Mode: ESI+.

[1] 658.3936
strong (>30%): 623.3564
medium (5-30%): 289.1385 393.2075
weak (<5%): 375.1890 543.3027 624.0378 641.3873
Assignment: C37H56NO9+; most likely C37H52O9 as [M+NH4]+. No structure assigned. Class: Benzene and substituted derivatives. This scan alone may not settle the call. Elutes at 18.6 min.
Fragment ions: 623.3564: C37H51O8+ (H2O + NH3 lost); 393.2075: C25H29O4+

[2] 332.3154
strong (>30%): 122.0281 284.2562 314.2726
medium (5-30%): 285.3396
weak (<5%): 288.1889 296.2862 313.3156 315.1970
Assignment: Tentative composition C19H42NO3+. This scan alone may not settle the call. Elutes at 18.3 min.

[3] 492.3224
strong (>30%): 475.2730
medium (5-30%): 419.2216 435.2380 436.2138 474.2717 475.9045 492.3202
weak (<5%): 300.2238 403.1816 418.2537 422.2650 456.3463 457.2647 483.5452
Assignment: Tentative composition C28H47NO4P+. Another ion of the same compound would help confirm this. Some main peaks are unassigned, so the spectrum may be mixed. Elutes at 18.5 min.

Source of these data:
Species: Homo sapiens
Acquired on: LTQ Orbitrap Velos
Preparation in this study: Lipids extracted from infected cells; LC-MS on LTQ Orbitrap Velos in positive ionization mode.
Dose: MOI 5
Strain: 2B4
Material: cells
Treatment: icSARS-CoV delta ORF6 mutant infection
Time: 12 h post-infection
Method: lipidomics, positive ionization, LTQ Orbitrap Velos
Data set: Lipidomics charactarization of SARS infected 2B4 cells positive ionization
Keywords: proteomics
Accession: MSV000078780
